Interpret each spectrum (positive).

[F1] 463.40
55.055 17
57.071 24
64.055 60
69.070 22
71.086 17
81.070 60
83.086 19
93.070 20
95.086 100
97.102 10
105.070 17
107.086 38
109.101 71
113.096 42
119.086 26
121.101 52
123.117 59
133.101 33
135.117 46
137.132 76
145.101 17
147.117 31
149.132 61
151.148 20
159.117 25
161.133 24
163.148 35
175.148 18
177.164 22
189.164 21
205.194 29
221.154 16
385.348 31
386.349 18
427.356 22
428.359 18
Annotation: Low-mass fragments fit 163.148 C12H19+, 161.133 C12H17+, 159.117 C12H15+, 151.148 C11H19+, 149.132 C11H17+, 145.101 C11H13+, 137.132 C10H17+, 119.086 C9H11+, 113.096 C7H13O+, 109.101 C8H13+, 107.086 C8H11+, 105.070 C8H9+, 97.102 C7H13+, 95.086 C7H11+, 93.070 C7H9+, 83.086 C6H11+, 81.070 C6H9+, 71.086 C5H11+, 69.070 C5H9+. Eluted at 8.3 min.

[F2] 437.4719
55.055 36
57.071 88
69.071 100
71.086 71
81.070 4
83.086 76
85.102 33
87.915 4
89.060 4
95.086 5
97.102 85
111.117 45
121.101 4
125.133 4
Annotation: Low-mass fragments fit 111.117 C8H15+, 97.102 C7H13+, 95.086 C7H11+, 85.102 C6H13+, 83.086 C6H11+, 71.086 C5H11+. Eluted at 10.1 min.

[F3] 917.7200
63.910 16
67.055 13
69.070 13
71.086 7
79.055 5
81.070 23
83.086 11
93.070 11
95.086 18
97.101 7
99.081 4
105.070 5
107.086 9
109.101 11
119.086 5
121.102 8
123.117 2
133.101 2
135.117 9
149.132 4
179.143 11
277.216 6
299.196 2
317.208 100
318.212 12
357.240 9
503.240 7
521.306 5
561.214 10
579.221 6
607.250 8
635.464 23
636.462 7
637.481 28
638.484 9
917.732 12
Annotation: Low-mass fragments fit 109.101 C8H13+, 107.086 C8H11+, 97.101 C7H13+, 95.086 C7H11+, 93.070 C7H9+, 83.086 C6H11+, 81.070 C6H9+, 79.055 C6H7+, 71.086 C5H11+, 69.070 C5H9+, 67.055 C5H7+. Eluted at 10.3 min.

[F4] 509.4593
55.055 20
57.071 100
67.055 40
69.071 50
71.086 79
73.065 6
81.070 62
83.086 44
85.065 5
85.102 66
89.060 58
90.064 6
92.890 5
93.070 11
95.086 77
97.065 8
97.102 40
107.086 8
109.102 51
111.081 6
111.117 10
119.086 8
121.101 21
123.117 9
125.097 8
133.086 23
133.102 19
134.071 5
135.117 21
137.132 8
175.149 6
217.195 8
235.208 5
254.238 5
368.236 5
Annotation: Low-mass fragments fit 137.132 C10H17+, 125.097 C8H13O+, 119.086 C9H11+, 111.117 C8H15+, 109.102 C8H13+, 107.086 C8H11+, 97.065 C6H9O+, 95.086 C7H11+, 93.070 C7H9+, 89.060 C4H9O2+, 85.102 C6H13+, 83.086 C6H11+, 81.070 C6H9+, 73.065 C4H9O+. Eluted at 8.8 min.

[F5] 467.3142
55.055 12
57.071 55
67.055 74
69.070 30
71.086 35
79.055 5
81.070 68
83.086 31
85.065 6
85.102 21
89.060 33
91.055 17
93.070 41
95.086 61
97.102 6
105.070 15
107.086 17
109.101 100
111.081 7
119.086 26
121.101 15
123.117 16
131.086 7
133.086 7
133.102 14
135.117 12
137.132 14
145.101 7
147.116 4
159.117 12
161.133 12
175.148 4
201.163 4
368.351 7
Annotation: Low-mass fragments fit 161.133 C12H17+, 159.117 C12H15+, 145.101 C11H13+, 137.132 C10H17+, 131.086 C10H11+, 119.086 C9H11+, 111.081 C7H11O+, 109.101 C8H13+, 107.086 C8H11+, 105.070 C8H9+, 97.102 C7H13+, 95.086 C7H11+, 93.070 C7H9+, 91.055 C7H7+, 89.060 C4H9O2+, 85.102 C6H13+, 85.065 C5H9O+, 83.086 C6H11+, 81.070 C6H9+, 79.055 C6H7+, 69.070 C5H9+, 67.055 C5H7+. Eluted at 8.2 min.

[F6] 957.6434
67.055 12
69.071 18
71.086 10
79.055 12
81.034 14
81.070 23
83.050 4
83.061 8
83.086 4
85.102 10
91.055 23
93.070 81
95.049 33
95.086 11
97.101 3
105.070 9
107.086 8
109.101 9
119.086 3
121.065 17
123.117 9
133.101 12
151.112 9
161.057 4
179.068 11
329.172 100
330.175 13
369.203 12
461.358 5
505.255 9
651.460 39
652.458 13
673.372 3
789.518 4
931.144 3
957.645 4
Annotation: Low-mass fragments fit 151.112 C10H15O+, 121.065 C8H9O+, 109.101 C8H13+, 107.086 C8H11+, 105.070 C8H9+, 95.086 C7H11+, 95.049 C6H7O+, 93.070 C7H9+, 91.055 C7H7+, 85.102 C6H13+, 83.061 C4H7N2+, 81.070 C6H9+, 79.055 C6H7+, 71.086 C5H11+, 67.055 C5H7+. Eluted at 9.8 min.

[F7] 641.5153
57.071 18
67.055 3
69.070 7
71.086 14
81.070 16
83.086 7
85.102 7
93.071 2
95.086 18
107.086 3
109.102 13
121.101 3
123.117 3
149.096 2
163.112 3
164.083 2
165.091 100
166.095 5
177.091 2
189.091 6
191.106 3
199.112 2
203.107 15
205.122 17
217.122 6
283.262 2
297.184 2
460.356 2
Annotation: Low-mass fragments fit 109.102 C8H13+, 95.086 C7H11+, 85.102 C6H13+, 83.086 C6H11+, 81.070 C6H9+, 71.086 C5H11+, 69.070 C5H9+. Eluted at 9.9 min.

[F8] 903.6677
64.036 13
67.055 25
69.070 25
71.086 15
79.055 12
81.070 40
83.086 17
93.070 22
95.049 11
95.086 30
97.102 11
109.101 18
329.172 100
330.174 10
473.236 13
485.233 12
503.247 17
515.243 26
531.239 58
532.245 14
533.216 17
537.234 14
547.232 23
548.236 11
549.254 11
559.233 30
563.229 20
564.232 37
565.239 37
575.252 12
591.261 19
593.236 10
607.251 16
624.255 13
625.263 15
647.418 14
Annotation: Low-mass fragments fit 109.101 C8H13+, 97.102 C7H13+, 95.086 C7H11+, 95.049 C6H7O+, 93.070 C7H9+, 83.086 C6H11+, 81.070 C6H9+, 79.055 C6H7+, 71.086 C5H11+, 69.070 C5H9+, 67.055 C5H7+. Eluted at 10.3 min.

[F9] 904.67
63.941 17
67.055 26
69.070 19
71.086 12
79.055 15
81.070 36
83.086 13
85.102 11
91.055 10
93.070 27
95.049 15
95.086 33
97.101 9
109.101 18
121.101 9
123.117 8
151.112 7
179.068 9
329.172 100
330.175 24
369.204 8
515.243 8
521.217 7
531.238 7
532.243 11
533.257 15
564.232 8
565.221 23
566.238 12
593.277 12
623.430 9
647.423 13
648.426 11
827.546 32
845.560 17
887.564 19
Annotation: Low-mass fragments fit 151.112 C10H15O+, 109.101 C8H13+, 97.101 C7H13+, 95.086 C7H11+, 95.049 C6H7O+, 93.070 C7H9+, 91.055 C7H7+, 85.102 C6H13+, 83.086 C6H11+, 81.070 C6H9+, 79.055 C6H7+, 71.086 C5H11+, 69.070 C5H9+, 67.055 C5H7+. Eluted at 10.3 min.

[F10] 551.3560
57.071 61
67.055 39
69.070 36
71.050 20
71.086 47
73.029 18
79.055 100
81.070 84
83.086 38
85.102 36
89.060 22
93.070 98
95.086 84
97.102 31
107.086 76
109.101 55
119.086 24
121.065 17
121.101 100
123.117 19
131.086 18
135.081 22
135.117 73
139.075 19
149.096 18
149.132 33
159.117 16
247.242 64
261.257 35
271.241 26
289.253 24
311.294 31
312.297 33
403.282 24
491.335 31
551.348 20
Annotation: Low-mass fragments fit 159.117 C12H15+, 149.132 C11H17+, 149.096 C10H13O+, 135.081 C9H11O+, 131.086 C10H11+, 121.065 C8H9O+, 119.086 C9H11+, 109.101 C8H13+, 107.086 C8H11+, 97.102 C7H13+, 95.086 C7H11+, 93.070 C7H9+, 89.060 C4H9O2+, 85.102 C6H13+, 83.086 C6H11+, 81.070 C6H9+, 79.055 C6H7+, 73.029 C3H5O2+, 71.086 C5H11+, 71.050 C4H7O+, 69.070 C5H9+, 67.055 C5H7+. Eluted at 8.4 min.

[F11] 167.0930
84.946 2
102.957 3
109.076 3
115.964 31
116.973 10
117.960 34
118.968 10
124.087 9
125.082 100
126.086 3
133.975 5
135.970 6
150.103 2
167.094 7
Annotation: Low-mass fragments fit 125.082 C5H9N4+, 124.087 C6H10N3+. Eluted at 8.2 min.

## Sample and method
Sample origin: Euphorbiaceae
Instrument: Q-Exactive Plus
Preparation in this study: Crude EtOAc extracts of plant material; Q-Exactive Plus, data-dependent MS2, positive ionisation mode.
Setting: New Caledonia
Method: Q-Exactive Plus, ddMS2, positive mode
Material: plant crude extract
Extract: ethyl acetate
Data set: New Caledonian Euphorbiaceae part1
MassIVE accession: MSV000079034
